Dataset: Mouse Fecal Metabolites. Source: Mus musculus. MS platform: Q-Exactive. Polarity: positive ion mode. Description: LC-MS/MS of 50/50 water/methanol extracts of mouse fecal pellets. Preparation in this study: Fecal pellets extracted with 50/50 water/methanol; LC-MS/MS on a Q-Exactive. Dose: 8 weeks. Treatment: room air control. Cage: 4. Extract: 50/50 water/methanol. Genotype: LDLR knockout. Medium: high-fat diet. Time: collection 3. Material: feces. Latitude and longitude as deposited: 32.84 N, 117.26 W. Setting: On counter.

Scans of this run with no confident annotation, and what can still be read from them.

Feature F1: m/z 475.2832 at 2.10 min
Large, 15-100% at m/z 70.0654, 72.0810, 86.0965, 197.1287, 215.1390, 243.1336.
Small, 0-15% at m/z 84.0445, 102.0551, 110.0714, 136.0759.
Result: Low-mass fragments fit 102.0551 C4H8NO2+, 86.0965 C5H12N+, 84.0445 C4H6NO+, 72.0810 C4H10N+, 70.0654 C4H8N+. Candidate ion formulas, none certain: C23H43N2O6S+ 0.12.

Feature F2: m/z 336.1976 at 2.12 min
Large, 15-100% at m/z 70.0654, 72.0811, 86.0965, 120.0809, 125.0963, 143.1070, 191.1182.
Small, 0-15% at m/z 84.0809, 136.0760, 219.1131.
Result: Low-mass fragments fit 143.1070 C8H15O2+, 120.0809 C8H10N+, 86.0965 C5H12N+, 84.0809 C5H10N+, 72.0811 C4H10N+, 70.0654 C4H8N+.

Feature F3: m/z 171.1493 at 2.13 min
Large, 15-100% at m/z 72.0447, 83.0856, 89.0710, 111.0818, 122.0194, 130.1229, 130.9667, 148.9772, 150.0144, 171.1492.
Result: Tentatively 3-Cyclohexyl-1,1-dimethylurea, CN(C)C(=O)NC1CCCCC1 (C9H18N2O, [M+H]+).
Fragment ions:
171.1492 C9H19N2O+ precursor
130.1229 C7H16NO+
89.0710 C3H9N2O+
83.0856 C6H11+
72.0447 C3H6NO+
Chance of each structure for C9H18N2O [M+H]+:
3-Cyclohexyl-1,1-dimethylurea, CN(C)C(=O)NC1CCCCC1 (0.60)
not listed (0.40)
